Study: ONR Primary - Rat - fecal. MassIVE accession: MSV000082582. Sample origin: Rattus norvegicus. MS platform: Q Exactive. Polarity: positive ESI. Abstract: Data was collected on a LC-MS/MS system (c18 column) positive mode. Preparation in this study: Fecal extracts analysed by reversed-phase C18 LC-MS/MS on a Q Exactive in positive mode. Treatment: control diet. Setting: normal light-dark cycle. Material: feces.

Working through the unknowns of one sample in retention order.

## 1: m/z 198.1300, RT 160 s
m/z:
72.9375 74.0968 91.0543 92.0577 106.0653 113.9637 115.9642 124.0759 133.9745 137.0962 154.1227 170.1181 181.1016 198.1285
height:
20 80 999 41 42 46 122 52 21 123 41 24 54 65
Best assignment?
Small ions: 74.0968 C4H12N+.

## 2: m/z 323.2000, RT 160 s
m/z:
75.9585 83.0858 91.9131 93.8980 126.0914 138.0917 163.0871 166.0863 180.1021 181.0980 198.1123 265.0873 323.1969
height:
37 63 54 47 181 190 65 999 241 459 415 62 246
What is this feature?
Small ions: 83.0858 C6H11+.

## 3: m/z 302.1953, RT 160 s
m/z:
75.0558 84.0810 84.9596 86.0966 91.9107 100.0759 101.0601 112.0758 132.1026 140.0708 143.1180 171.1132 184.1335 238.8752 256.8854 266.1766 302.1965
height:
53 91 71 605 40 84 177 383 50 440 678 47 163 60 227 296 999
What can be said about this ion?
Ion C15H28NO5+, likely [M+H]+ of C15H27NO5; structure open. This scan alone may not settle the call. Estimated probability 0.77.
Annotated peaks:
  m/z 84.0810 C5H10N+
  m/z 86.0966 C5H12N+
  m/z 100.0759 C5H10NO+
  m/z 101.0601 C5H9O2+
  m/z 112.0758 C6H10NO+
  m/z 132.1026 C6H14NO2+
  m/z 140.0708 C7H10NO2+
  m/z 184.1335 C10H18NO2+
  m/z 266.1766 C15H24NO3+ (2 H2O lost)
  m/z 302.1965 C15H28NO5+ precursor

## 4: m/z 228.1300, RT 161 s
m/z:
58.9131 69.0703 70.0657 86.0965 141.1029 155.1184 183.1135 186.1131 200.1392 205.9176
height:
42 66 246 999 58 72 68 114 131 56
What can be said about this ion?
Small ions: 155.1184 C8H15N2O+, 86.0965 C5H12N+. Commonly read as 86.0965 (leucine or isoleucine immonium), though other structures fit.

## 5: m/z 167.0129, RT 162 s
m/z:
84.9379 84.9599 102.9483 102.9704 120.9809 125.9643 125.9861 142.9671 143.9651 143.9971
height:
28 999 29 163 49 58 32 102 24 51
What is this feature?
Likely inorganic or metal-containing ion. Estimated probability 0.80.

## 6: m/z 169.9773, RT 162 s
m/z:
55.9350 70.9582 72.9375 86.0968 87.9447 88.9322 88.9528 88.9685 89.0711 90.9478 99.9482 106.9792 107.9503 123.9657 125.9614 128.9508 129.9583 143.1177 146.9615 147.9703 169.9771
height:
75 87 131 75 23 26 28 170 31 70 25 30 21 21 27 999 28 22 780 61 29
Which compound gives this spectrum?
Likely inorganic or metal-containing ion. Estimated probability 0.80.

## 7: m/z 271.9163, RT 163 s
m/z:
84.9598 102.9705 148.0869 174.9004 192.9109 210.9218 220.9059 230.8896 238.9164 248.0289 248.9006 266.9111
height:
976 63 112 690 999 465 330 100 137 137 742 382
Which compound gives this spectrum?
Likely inorganic or metal-containing ion. Estimated probability 0.80.

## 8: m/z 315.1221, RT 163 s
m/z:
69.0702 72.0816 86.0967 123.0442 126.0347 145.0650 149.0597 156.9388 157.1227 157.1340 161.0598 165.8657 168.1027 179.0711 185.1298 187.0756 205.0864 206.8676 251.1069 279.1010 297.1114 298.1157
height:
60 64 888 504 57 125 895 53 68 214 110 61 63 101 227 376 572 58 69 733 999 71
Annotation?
Precursor loses H2O to 297.1114, 2 H2O to 279.1010. Small ions: 168.1027 C9H14NO2+, 157.1340 C8H17N2O+, 157.1227 C9H17O2+, 123.0442 C7H7O2+, 86.0967 C5H12N+, 72.0816 C4H10N+, 69.0702 C5H9+. Commonly read as 86.0967 (leucine or isoleucine immonium), though other structures fit. Ranked ion formulas (unconfirmed): C13H20ClN4O3+ (score 0.16, explains 87%).

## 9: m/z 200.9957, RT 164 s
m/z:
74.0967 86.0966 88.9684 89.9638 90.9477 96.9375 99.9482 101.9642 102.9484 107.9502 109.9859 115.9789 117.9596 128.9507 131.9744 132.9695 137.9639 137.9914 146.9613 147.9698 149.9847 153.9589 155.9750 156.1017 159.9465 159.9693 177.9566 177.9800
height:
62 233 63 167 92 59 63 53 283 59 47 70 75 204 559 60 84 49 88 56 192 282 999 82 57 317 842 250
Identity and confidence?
Likely inorganic or metal-containing ion. Estimated probability 0.80.

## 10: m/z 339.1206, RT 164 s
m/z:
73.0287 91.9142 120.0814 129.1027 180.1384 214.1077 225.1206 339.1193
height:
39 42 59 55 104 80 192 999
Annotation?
Small ions: 129.1027 C6H13N2O+, 120.0814 C8H10N+, 73.0287 C3H5O2+. Commonly read as 120.0814 (phenylalanine immonium), though other structures fit.

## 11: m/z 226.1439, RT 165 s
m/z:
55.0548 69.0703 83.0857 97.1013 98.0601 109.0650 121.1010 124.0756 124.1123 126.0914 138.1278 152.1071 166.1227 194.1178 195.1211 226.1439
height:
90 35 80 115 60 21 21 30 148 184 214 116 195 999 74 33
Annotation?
Ion C12H20NO3+, likely [M+H]+ of C12H19NO3; structure open. Estimated probability 0.88.
Annotated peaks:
  m/z 55.0548 C4H7+
  m/z 83.0857 C6H11+
  m/z 97.1013 C7H13+
  m/z 98.0601 C5H8NO+
  m/z 124.1123 C8H14N+
  m/z 126.0914 C7H12NO+
  m/z 138.1278 C9H16N+ (C3H4O3 lost)
  m/z 152.1071 C9H14NO+ (C3H6O2 lost)
  m/z 166.1227 C10H16NO+ (C2H4O2 lost)
  m/z 194.1178 C11H16NO2+ (CH4O lost)
  m/z 226.1439 C12H20NO3+ precursor

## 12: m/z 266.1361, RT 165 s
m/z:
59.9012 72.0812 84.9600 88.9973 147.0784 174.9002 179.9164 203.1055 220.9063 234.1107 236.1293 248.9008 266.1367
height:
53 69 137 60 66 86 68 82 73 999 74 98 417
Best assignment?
Tentative composition C12H21NNaO4+. Estimated probability 0.65.
Annotated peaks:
  m/z 72.0812 C4H10N+
  m/z 147.0784 C8H12NaO+
  m/z 234.1107 C11H17NNaO3+ (CH4O lost)
  m/z 266.1367 C12H21NNaO4+ precursor

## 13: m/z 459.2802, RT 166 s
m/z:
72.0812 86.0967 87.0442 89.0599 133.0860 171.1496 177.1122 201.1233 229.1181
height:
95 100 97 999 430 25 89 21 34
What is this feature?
Small ions: 133.0860 C6H13O3+, 89.0599 C4H9O2+, 87.0442 C4H7O2+, 86.0967 C5H12N+, 72.0812 C4H10N+. Commonly read as 133.0860 (polyethylene glycol unit), 89.0599 (polyethylene glycol unit), though other structures fit.

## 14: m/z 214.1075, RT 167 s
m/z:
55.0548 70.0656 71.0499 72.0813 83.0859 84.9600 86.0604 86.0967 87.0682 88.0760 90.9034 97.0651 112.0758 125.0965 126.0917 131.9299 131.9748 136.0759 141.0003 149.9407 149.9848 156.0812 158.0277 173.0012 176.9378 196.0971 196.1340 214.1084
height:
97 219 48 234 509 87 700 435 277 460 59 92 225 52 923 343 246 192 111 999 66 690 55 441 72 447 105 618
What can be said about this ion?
Composition C10H16NO4+; not identified further. Estimated probability 0.99.
Annotated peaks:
  m/z 55.0548 C4H7+
  m/z 70.0656 C4H8N+
  m/z 71.0499 C4H7O+
  m/z 72.0813 C4H10N+
  m/z 83.0859 C6H11+
  m/z 86.0604 C4H8NO+
  m/z 86.0967 C5H12N+
  m/z 88.0760 C4H10NO+
  m/z 97.0651 C6H9O+
  m/z 112.0758 C6H10NO+
  m/z 125.0965 C8H13O+ (C2H3NO3 lost)
  m/z 126.0917 C7H12NO+ (C3H4O3 lost)
  m/z 136.0759 C8H10NO+ (C2H6O3 lost)
  m/z 196.0971 C10H14NO3+ (H2O lost)
  m/z 214.1084 C10H16NO4+ precursor

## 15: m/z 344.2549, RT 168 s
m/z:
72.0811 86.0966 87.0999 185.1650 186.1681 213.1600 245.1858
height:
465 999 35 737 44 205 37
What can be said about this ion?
Tentatively Val-Leu-Ile, CCC(C)C(NC(=O)C(CC(C)C)NC(=O)C(N)C(C)C)C(=O)O or a related isomer (C17H33N3O4, [M+H]+). Likely class: Polypeptides. Estimated probability 0.52.
Chance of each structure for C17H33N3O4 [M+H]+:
  Val-Ile-Ile, CCC(C)C(NC(=O)C(NC(=O)C(N)C(C)C)C(C)CC)C(=O)O 6%
  Val-Ile-Leu, CCC(C)C(NC(=O)C(N)C(C)C)C(=O)NC(CC(C)C)C(=O)O 4%
  Val-Leu-Ile, CCC(C)C(NC(=O)C(CC(C)C)NC(=O)C(N)C(C)C)C(=O)O 3%
  none of these 87%
Annotated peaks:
  m/z 72.0811 C4H10N+
  m/z 86.0966 C5H12N+
  m/z 185.1650 C10H21N2O+
  m/z 213.1600 C11H21N2O2+

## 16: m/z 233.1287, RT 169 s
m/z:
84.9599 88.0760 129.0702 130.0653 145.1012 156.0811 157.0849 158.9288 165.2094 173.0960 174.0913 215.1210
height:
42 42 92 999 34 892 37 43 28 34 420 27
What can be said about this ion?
[M+H]+ of C13H16N2O2; best candidate, uncertain: N-acetyl-l-tryptophanol, CC(=O)NC(CO)Cc1c[nH]c2ccccc12. Likely class: Indoles and derivatives. Estimated probability 0.62.
Chance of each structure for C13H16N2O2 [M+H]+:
  N-acetyl-l-tryptophanol, CC(=O)NC(CO)Cc1c[nH]c2ccccc12 62%
  none of these 38%
Annotated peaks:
  m/z 88.0760 C4H10NO+
  m/z 129.0702 C10H9+
  m/z 130.0653 C9H8N+
  m/z 156.0811 C11H10N+ (C2H7NO2 lost)
  m/z 174.0913 C11H12NO+ (C2H5NO lost)

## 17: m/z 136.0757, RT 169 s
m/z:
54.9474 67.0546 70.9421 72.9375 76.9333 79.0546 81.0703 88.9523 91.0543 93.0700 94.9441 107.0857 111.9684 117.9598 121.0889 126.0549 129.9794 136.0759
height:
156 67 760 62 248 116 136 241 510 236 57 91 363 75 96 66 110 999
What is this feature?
Composition C8H10NO+; not identified further.

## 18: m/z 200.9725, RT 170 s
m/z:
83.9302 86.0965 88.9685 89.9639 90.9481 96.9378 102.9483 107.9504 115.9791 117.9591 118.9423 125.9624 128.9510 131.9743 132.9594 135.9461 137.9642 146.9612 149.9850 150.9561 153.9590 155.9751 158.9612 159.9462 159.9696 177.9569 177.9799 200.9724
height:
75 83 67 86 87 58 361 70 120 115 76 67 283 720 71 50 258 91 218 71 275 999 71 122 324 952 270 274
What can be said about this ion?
Likely inorganic or metal-containing ion. Estimated probability 0.80.

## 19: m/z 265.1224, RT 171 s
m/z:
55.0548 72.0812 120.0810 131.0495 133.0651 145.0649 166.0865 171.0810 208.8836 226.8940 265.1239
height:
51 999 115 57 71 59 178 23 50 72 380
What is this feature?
Small ions: 120.0810 C8H10N+, 72.0812 C4H10N+, 55.0548 C4H7+. Ranked ion formulas (unconfirmed): C10H21N2O4S+ (score 0.11, explains 72%).
